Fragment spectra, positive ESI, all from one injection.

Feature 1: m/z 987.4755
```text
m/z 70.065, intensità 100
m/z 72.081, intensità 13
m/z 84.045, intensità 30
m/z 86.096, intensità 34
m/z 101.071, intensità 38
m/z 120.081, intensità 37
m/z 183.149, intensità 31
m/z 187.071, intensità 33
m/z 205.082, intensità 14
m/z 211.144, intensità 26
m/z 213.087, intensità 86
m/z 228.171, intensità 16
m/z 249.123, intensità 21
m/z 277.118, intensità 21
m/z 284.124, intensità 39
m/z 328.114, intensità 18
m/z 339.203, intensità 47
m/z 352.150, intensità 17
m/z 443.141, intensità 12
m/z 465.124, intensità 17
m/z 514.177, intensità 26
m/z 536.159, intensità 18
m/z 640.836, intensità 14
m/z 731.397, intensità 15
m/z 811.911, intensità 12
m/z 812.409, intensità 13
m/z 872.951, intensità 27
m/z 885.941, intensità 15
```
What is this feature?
Fragments with one fitting formula: 120.081 C8H10N+, 101.071 C4H9N2O+, 86.096 C5H12N+, 84.045 C4H6NO+, 72.081 C4H10N+, 70.065 C4H8N+. Possible markers: 120.081 (phenylalanine immonium), 86.096 (leucine or isoleucine immonium), 84.045 (glutamate or glutamine fragment). No formula scored well. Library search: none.

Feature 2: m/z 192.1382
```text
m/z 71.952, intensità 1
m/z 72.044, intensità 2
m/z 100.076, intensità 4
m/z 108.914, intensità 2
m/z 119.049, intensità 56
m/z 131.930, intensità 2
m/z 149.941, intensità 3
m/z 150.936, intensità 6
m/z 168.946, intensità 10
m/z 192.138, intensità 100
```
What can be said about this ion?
Tentative formulas, best first: C12H18NO+ (score 0.52, explains 44%). If right, neutral C12H17NO, [M+H]+. If C12H18NO+: peaks explained: 119.049 C8H7O+, 100.076 C5H10NO+. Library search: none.

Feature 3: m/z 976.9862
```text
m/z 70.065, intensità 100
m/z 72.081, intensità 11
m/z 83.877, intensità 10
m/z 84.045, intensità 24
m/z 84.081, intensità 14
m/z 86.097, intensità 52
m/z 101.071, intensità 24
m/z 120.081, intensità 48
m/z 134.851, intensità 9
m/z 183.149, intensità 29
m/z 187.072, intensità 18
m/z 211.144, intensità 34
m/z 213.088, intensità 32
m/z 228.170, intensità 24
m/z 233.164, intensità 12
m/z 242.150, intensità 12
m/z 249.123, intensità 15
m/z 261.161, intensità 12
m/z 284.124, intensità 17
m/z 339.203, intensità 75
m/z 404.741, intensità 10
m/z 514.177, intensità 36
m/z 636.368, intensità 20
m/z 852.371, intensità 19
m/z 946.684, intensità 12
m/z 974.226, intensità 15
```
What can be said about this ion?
Fragments with one fitting formula: 120.081 C8H10N+, 101.071 C4H9N2O+, 86.097 C5H12N+, 84.081 C5H10N+, 84.045 C4H6NO+, 72.081 C4H10N+, 70.065 C4H8N+. Possible markers: 120.081 (phenylalanine immonium), 86.097 (leucine or isoleucine immonium), 84.045 (glutamate or glutamine fragment). No formula scored well. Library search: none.
